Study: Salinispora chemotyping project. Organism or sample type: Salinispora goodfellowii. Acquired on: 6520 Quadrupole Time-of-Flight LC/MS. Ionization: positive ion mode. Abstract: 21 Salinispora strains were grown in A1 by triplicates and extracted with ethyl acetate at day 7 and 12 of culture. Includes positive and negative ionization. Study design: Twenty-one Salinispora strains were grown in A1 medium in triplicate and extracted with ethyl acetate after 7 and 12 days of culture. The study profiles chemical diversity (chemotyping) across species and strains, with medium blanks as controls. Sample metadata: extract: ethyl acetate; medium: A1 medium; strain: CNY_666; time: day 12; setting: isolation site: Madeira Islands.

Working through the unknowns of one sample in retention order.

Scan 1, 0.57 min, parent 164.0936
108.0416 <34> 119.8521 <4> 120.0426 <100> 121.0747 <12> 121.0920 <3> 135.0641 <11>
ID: Tentatively 6-dimethylaminopurine, CN(C)c1ncnc2nc[nH]c12 (C7H9N5, [M+H]+).
Candidates for C7H9N5 [M+H]+, with the chance of each: 6-dimethylaminopurine, CN(C)c1ncnc2nc[nH]c12 (65%); N,N-dimethylpurin-4-amine, CN(C)C12N=CN=CC1=NC=N2 (6%); 3-amino-5-(dimethylamino)pyrazine-2-carbonitrile, CN(C)c1cnc(C#N)c(N)n1 (4%); something else (25%)
Fragment ions: 120.0426 C5H4N4+•; 108.0416 C4H4N4+•

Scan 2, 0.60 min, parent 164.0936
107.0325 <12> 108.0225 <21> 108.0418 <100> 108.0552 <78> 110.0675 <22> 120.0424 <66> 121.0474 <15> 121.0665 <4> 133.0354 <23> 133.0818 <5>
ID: Tentatively 6-dimethylaminopurine, CN(C)c1ncnc2nc[nH]c12 (C7H9N5, [M+H]+).
Candidates for C7H9N5 [M+H]+, with the chance of each: 6-dimethylaminopurine, CN(C)c1ncnc2nc[nH]c12 (66%); N,2-dimethyl-7H-purin-6-amine, CNc1nc(C)nc2nc[nH]c12 (4%); something else (30%)
Fragment ions: 120.0424 C5H4N4+•; 108.0552 C5H6N3+; 108.0418 C4H4N4+•

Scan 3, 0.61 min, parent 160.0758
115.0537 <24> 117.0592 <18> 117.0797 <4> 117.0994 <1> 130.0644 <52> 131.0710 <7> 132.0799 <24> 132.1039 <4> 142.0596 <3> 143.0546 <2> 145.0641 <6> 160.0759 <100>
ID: Tentatively quinolin-4-ylmethanol, OCc1ccnc2ccccc12 (C10H9NO, [M+H]+).
Candidates for C10H9NO [M+H]+, with the chance of each: quinolin-4-ylmethanol, OCc1ccnc2ccccc12 (58%); something else (42%)
Fragment ions: 160.0759 C10H10NO+ (precursor); 132.0799 C9H10N+; 130.0644 C9H8N+; 115.0537 C9H7+

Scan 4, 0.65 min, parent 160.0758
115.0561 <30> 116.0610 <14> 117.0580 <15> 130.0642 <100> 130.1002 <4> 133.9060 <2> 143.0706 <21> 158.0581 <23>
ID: Ion C10H10NO+, likely [M+H]+ of C10H9NO; structure open. This scan alone may not settle the call.
Fragment ions: 130.0642 C9H8N+; 117.0580 C8H7N+•

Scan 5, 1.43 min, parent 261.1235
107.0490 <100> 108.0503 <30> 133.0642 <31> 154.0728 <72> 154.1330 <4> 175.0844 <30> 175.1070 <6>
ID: [M+H]+ of C14H16N2O3; a weak lead is cyclo(tyrosyl-prolyl), O=C1NC(Cc2ccc(O)cc2)C(=O)N2CCCC12 or something close to it.
Candidates for C14H16N2O3 [M+H]+, with the chance of each: cyclo(tyrosyl-prolyl), O=C1NC(Cc2ccc(O)cc2)C(=O)N2CCCC12 (53%); something else (47%)
Fragment ions: 154.0728 C7H10N2O2+•; 133.0642 C9H9O+; 107.0490 C7H7O+

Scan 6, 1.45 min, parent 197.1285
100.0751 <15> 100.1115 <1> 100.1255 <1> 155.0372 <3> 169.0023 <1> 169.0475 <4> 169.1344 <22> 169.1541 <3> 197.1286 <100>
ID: Ion C10H17N2O2+, likely [M+H]+ of C10H16N2O2; structure open.
Fragment ions: 197.1286 C10H17N2O2+ (precursor); 169.1344 C9H17N2O+; 100.1115 C6H14N+; 100.0751 C5H10NO+

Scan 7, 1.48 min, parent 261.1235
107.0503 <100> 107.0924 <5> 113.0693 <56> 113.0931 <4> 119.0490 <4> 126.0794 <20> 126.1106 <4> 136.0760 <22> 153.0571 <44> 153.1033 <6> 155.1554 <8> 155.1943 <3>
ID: The ion is C14H17N2O3+. This scan alone may not settle the call.

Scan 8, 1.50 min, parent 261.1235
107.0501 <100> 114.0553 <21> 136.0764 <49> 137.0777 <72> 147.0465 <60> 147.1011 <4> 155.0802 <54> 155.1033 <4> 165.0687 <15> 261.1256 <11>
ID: [M+H]+ of C14H16N2O3; a weak lead is cyclo(tyrosyl-prolyl), O=C1NC(Cc2ccc(O)cc2)C(=O)N2CCCC12 or something close to it. Class: Carboxylic acids and derivatives.
Candidates for C14H16N2O3 [M+H]+, with the chance of each: cyclo(tyrosyl-prolyl), O=C1NC(Cc2ccc(O)cc2)C(=O)N2CCCC12 (61%); something else (39%)
Fragment ions: 261.1256 C14H17N2O3+ (precursor); 165.0687 C13H9+; 155.0802 C7H11N2O2+; 136.0764 C8H10NO+; 114.0553 C5H8NO2+; 107.0501 C7H7O+

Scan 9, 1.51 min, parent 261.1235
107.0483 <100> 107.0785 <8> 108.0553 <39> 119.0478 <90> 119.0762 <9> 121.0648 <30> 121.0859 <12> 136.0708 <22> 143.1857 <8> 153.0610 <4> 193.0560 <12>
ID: [M+H]+ of C14H16N2O3; a weak lead is cyclo(tyrosyl-prolyl), O=C1NC(Cc2ccc(O)cc2)C(=O)N2CCCC12 or something close to it.
Candidates for C14H16N2O3 [M+H]+, with the chance of each: cyclo(tyrosyl-prolyl), O=C1NC(Cc2ccc(O)cc2)C(=O)N2CCCC12 (61%); something else (39%)
Fragment ions: 121.0648 C8H9O+; 119.0478 C8H7O+; 107.0483 C7H7O+

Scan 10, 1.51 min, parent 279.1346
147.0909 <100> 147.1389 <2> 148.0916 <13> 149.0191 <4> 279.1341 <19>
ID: Likely alpha-ribazole, Cc1cc2ncn(C3OC(CO)C(O)C3O)c2cc1C (C14H18N2O4, [M+H]+). Class: Nucleoside and nucleotide analogues.
Candidates for C14H18N2O4 [M+H]+, with the chance of each: alpha-ribazole, Cc1cc2ncn(C3OC(CO)C(O)C3O)c2cc1C (81%); something else (19%)
Fragment ions: 279.1341 C14H19N2O4+ (precursor); 147.0909 C9H11N2+

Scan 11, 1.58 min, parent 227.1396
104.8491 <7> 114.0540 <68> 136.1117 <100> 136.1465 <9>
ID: Ion C11H19N2O3+, likely [M+H]+ of C11H18N2O3; structure open. Class: Carboxylic acids and derivatives.
Candidates for C11H18N2O3 [M+H]+, with the chance of each: cyclo(2-Hydroxy-Pro-Leu), CC(C)CC1NC(=O)C2(O)CCCN2C1=O (8%); Staphyloamide A, CCC(C)C1NC(=O)C2(O)CCCN2C1=O (6%); cyclo(L-Leu-L-4-Hyp), CC(C)CC1NC(=O)C2CC(O)CN2C1=O (6%); something else (80%)
Fragment ions: 136.1117 C9H14N+; 114.0540 C5H8NO2+

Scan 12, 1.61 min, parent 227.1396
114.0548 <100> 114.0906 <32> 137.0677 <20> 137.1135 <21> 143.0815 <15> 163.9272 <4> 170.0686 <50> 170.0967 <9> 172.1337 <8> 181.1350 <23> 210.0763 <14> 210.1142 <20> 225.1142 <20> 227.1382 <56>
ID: Ion C11H19N2O3+, likely [M+H]+ of C11H18N2O3; structure open.
Fragment ions: 227.1382 C11H19N2O3+ (precursor); 172.1337 C9H18NO2+; 170.0686 C7H10N2O3+•; 143.0815 C6H11N2O2+; 114.0906 C6H12NO+; 114.0548 C5H8NO2+

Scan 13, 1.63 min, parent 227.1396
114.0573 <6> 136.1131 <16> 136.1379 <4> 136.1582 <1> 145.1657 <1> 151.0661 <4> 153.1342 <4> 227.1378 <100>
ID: Best ion formula, uncertain: C11H19N2O3+. This scan alone may not settle the call.

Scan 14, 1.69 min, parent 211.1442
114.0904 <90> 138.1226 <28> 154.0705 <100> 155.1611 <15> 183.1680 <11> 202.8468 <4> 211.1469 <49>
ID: Best ion formula, uncertain: C11H19N2O2+.

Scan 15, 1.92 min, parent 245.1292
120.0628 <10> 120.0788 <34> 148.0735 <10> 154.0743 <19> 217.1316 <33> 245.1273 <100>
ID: The ion is C14H17N2O2+.

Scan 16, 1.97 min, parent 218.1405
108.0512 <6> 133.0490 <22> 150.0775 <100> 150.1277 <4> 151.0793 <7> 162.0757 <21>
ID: Ion C11H16N5+, likely [M+H]+ of C11H15N5; structure open. This scan alone may not settle the call.
Candidates for C11H15N5 [M+H]+, with the chance of each: 9-methyl-N-(3-methylbut-2-enyl)purin-6-amine, CC(C)=CCNc1ncnc2c1ncn2C (34%); CC(C)=CCNc1ncnc2c1cnn2C (16%); N-methyl-N-(3-methylbut-2-enyl)-7H-purin-6-amine, CC(C)=CCN(C)c1ncnc2nc[nH]c12 (3%); 7-methyl-N-(3-methylbut-2-enyl)purin-6-amine, CC(C)=CCNc1ncnc2ncn(C)c12 (3%); something else (44%)
Fragment ions: 150.0775 C6H8N5+

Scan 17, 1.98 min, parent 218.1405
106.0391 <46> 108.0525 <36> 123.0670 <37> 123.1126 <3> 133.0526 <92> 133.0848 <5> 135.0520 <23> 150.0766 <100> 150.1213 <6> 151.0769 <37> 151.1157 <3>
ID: The ion is C11H16N5+. This scan alone may not settle the call. Much of the strong signal is not assigned to this ion.

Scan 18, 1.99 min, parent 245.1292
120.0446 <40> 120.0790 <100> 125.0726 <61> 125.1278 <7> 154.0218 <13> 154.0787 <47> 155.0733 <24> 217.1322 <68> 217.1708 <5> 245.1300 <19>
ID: The ion is C14H17N2O2+. This scan alone may not settle the call.

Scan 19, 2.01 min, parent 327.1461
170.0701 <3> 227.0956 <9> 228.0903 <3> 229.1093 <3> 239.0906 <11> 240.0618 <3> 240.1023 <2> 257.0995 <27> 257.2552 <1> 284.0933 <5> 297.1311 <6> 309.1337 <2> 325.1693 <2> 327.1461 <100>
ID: Best ion formula, uncertain: C17H19N4O3+.

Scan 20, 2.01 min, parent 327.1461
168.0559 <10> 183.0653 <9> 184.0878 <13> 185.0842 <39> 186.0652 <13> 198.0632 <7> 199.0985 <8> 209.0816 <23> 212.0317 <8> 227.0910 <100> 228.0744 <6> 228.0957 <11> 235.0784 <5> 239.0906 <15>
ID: Best ion formula, uncertain: C17H19N4O3+. This scan alone may not settle the call.
Candidates for C17H18N4O3 [M+H]+, with the chance of each: Neolymphostinol A, CC(C)C(=O)Nc1cc(=N)c2ncc3cc(C(=O)CCO)[nH]c1c32 (8%); CCCC(=O)Nc1cc(N)c2c3c(cc(C(=O)CCO)nc13)C=N2 (5%); something else (87%)
Fragment ions: 239.0906 C13H11N4O+; 227.0910 C12H11N4O+; 209.0816 C12H9N4+; 186.0652 C10H8N3O+; 185.0842 C12H11NO+•; 183.0653 C10H7N4+; 168.0559 C10H6N3+

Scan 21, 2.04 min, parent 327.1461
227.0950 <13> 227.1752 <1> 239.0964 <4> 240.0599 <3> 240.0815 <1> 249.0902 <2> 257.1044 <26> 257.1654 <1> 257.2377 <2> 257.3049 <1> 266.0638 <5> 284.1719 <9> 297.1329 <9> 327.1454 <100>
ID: Best ion formula, uncertain: C17H19N4O3+.
Candidates for C17H18N4O3 [M+H]+, with the chance of each: Neolymphostinol A, CC(C)C(=O)Nc1cc(=N)c2ncc3cc(C(=O)CCO)[nH]c1c32 (17%); CCCC(=O)Nc1cc(N)c2c3c(cc(C(=O)CCO)nc13)C=N2 (15%); CC(C)C(=O)Nc1cc(N)c2c3c(cc(C(=O)CCO)nc13)C=N2 (7%); CCCC(=O)Nc1cc(=N)c2ncc3cc(C(=O)CCO)[nH]c1c32 (6%); CC(C)C(=O)N=c1cc(N)c2ncc3cc(C(=O)CCO)[nH]c1c32 (4%); something else (51%)
Fragment ions: 327.1454 C17H19N4O3+ (precursor); 297.1329 C16H17N4O2+; 227.0950 C14H13NO2+•

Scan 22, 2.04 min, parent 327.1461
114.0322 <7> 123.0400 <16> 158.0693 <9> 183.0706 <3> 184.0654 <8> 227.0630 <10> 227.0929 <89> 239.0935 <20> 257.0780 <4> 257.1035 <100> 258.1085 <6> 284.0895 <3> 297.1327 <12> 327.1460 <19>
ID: Best ion formula, uncertain: C17H19N4O3+.
Candidates for C17H18N4O3 [M+H]+, with the chance of each: Neolymphostinol A, CC(C)C(=O)Nc1cc(=N)c2ncc3cc(C(=O)CCO)[nH]c1c32 (13%); CCCC(=O)Nc1cc(N)c2c3c(cc(C(=O)CCO)nc13)C=N2 (9%); something else (78%)
Fragment ions: 327.1460 C17H19N4O3+ (precursor); 297.1327 C16H17N4O2+; 257.1035 C13H13N4O2+; 227.0929 C12H11N4O+

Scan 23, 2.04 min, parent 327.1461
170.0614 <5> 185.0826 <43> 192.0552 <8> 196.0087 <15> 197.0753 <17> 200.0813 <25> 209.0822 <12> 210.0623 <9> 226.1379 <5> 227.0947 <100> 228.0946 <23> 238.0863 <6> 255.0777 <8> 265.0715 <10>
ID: Best ion formula, uncertain: C17H19N4O3+. This scan alone may not settle the call.
Candidates for C17H18N4O3 [M+H]+, with the chance of each: Neolymphostinol A, CC(C)C(=O)Nc1cc(=N)c2ncc3cc(C(=O)CCO)[nH]c1c32 (8%); CCCC(=O)Nc1cc(N)c2c3c(cc(C(=O)CCO)nc13)C=N2 (5%); something else (87%)
Fragment ions: 265.0715 C14H9N4O2+; 255.0777 C14H11N2O3+; 238.0863 C15H12NO2+; 227.0947 C14H13NO2+•; 209.0822 C12H9N4+; 200.0813 C11H10N3O+; 185.0826 C10H9N4+

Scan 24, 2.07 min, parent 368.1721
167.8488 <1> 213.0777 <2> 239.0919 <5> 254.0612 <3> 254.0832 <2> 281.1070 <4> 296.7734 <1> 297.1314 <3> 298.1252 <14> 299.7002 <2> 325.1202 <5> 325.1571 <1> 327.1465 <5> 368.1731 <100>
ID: Best ion formula, uncertain: C19H22N5O3+. Another ion of the same compound would help confirm this.

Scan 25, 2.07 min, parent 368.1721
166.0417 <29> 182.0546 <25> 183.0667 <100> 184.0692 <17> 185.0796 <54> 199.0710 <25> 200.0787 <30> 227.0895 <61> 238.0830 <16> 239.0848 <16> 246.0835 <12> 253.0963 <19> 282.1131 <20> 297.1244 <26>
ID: Best ion formula, uncertain: C19H22N5O3+. Another ion of the same compound would help confirm this.
Fragment ions: 297.1244 C17H17N2O3+; 282.1131 C17H16NO3+; 253.0963 C15H13N2O2+; 238.0830 C13H10N4O+•; 200.0787 C6H10N5O3+; 199.0710 C6H9N5O3+•; 185.0796 C7H11N3O3+•; 183.0667 C10H7N4+; 182.0546 C7H8N3O3+

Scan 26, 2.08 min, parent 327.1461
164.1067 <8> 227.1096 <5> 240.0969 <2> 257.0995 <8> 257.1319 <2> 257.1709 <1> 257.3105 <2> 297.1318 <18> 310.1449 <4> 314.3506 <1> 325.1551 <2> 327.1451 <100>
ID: Best ion formula, uncertain: C17H19N4O3+. This scan alone may not settle the call.
Candidates for C17H18N4O3 [M+H]+, with the chance of each: Neolymphostinol A, CC(C)C(=O)Nc1cc(=N)c2ncc3cc(C(=O)CCO)[nH]c1c32 (8%); CCCC(=O)Nc1cc(N)c2c3c(cc(C(=O)CCO)nc13)C=N2 (5%); something else (87%)
Fragment ions: 327.1451 C17H19N4O3+ (precursor); 297.1318 C16H17N4O2+; 164.1067 C10H14NO+

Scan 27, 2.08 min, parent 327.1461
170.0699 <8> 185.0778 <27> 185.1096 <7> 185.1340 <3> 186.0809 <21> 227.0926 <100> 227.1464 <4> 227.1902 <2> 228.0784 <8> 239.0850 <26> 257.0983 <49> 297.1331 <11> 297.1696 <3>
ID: Best ion formula, uncertain: C17H19N4O3+.
Candidates for C17H18N4O3 [M+H]+, with the chance of each: Neolymphostinol A, CC(C)C(=O)Nc1cc(=N)c2ncc3cc(C(=O)CCO)[nH]c1c32 (34%); CCCC(=O)Nc1cc(N)c2c3c(cc(C(=O)CCO)nc13)C=N2 (12%); CC(C)C(=O)Nc1cc(N)c2c3c(cc(C(=O)CCO)nc13)C=N2 (5%); CCCC(=O)Nc1cc(=N)c2ncc3cc(C(=O)CCO)[nH]c1c32 (4%); something else (45%)
Fragment ions: 297.1331 C16H17N4O2+; 227.0926 C12H11N4O+; 185.0778 C7H11N3O3+•; 170.0699 C10H8N3+

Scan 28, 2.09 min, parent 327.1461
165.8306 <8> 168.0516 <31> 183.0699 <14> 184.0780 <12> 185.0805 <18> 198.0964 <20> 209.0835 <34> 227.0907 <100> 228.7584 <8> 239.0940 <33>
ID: Best ion formula, uncertain: C17H19N4O3+.
Candidates for C17H18N4O3 [M+H]+, with the chance of each: Neolymphostinol A, CC(C)C(=O)Nc1cc(=N)c2ncc3cc(C(=O)CCO)[nH]c1c32 (34%); something else (66%)
Fragment ions: 227.0907 C12H11N4O+; 209.0835 C14H11NO+•; 185.0805 C10H9N4+; 168.0516 C7H8N2O3+•

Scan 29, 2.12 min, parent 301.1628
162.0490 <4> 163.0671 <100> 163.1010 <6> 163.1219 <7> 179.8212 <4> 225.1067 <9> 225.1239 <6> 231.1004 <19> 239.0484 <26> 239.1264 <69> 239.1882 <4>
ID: The ion is C11H21N6O4+. This scan alone may not settle the call. Much of the strong signal is not assigned to this ion.
